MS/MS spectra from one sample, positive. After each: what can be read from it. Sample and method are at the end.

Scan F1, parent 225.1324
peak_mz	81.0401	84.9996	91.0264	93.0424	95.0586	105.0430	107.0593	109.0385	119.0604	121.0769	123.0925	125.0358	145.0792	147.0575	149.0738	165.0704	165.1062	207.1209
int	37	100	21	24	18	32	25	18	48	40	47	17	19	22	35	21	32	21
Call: Mass differences fit H2O to 207.1209. Eluted at 204 s.

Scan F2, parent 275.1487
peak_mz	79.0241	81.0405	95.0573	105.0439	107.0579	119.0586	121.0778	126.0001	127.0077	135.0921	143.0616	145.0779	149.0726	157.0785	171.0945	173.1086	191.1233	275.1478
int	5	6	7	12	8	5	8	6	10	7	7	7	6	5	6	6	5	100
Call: Fragments with one fitting formula: 135.0921 C8H11N2+, 105.0439 C6H5N2+. Eluted at 219 s.

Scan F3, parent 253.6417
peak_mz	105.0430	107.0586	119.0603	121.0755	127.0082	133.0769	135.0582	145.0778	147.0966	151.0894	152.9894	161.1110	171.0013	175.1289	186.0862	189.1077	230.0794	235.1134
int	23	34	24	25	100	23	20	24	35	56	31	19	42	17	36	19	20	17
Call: No confident match or formula. Eluted at 223 s.

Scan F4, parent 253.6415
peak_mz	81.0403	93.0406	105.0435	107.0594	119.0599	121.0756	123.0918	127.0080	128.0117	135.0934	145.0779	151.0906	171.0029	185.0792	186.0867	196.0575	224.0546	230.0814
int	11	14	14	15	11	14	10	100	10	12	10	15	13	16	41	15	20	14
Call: No confident match or formula. Eluted at 225 s.

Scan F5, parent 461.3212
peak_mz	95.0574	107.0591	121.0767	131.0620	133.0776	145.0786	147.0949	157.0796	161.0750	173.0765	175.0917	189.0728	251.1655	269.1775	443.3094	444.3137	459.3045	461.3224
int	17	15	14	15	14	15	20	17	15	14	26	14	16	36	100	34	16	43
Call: Mass differences fit H2O to 443.3094. Eluted at 233 s.

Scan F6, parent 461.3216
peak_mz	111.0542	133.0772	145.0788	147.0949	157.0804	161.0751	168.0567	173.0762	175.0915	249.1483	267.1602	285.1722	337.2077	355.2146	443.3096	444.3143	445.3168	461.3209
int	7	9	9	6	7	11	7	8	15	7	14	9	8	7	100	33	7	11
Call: Mass differences fit H2O to 443.3096. Eluted at 220 s.

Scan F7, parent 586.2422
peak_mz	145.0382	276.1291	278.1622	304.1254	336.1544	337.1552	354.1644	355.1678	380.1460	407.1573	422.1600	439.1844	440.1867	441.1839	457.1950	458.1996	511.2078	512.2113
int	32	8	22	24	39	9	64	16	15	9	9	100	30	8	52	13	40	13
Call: Mass differences fit C2H5NO2 to 511.2078. Eluted at 205 s.

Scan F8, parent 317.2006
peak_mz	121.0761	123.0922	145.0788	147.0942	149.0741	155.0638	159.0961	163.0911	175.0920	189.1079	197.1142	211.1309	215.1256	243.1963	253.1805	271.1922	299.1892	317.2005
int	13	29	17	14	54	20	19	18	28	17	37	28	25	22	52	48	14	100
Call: Mass differences fit H2O to 299.1892. Fragments with one fitting formula: 123.0922 C7H11N2+, 121.0761 C7H9N2+. Eluted at 243 s.

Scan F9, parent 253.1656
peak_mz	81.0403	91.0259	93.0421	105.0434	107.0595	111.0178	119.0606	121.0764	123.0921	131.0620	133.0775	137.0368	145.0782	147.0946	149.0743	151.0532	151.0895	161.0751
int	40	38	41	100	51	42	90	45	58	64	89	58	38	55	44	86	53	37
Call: Fragments with one fitting formula: 123.0921 C7H11N2+, 121.0764 C7H9N2+, 119.0606 C7H7N2+, 107.0595 C6H7N2+. Eluted at 231 s.

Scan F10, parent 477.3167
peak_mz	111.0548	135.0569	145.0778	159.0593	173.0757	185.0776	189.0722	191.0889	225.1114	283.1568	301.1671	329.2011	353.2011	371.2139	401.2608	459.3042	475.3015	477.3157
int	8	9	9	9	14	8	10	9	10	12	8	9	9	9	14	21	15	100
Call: Mass differences fit H2O to 459.3042. Fragments with one fitting formula: 111.0548 C5H7N2O+. Eluted at 208 s.

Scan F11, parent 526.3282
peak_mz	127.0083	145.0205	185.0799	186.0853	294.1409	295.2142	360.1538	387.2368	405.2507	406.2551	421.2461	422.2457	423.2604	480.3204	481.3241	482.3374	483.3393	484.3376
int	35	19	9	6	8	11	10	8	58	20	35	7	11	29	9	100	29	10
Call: Mass differences fit CO2 to 482.3374, CH2O2 to 480.3204. Eluted at 228 s.

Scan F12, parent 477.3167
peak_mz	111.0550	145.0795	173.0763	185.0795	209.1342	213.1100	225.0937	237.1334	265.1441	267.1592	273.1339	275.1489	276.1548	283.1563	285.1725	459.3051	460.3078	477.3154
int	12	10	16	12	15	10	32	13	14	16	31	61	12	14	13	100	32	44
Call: Mass differences fit H2O to 459.3051. Fragments with one fitting formula: 111.0550 C5H7N2O+. Eluted at 204 s.

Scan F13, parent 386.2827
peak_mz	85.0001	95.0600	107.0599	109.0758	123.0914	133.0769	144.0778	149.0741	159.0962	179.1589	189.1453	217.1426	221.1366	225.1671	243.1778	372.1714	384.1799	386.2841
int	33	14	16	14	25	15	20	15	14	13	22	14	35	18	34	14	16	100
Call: Fragments with one fitting formula: 123.0914 C7H11N2+, 109.0758 C6H9N2+, 107.0599 C6H7N2+, 95.0600 C5H7N2+. Eluted at 233 s.

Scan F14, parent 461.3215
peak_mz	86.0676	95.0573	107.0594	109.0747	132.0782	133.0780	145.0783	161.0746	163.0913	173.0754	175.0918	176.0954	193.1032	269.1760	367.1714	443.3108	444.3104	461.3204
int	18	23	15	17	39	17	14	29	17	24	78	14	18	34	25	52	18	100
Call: Mass differences fit H2O to 443.3108. Eluted at 239 s.

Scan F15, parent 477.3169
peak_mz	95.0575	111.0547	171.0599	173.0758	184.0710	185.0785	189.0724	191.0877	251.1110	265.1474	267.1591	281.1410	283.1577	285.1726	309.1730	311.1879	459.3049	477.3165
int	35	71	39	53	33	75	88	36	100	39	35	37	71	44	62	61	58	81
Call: Mass differences fit H2O to 459.3049. Fragments with one fitting formula: 111.0547 C5H7N2O+. Eluted at 215 s.

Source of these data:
Source given for the study: Several mushrooms species
Instrument: impact HD
Extract: methanol
Material: mushroom fruiting body tissue
Setting: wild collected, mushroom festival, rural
Project: Mount Pisgah Mushrooms 2019 Samples
Tags: Mushrooms, Mount Pisgah
MassIVE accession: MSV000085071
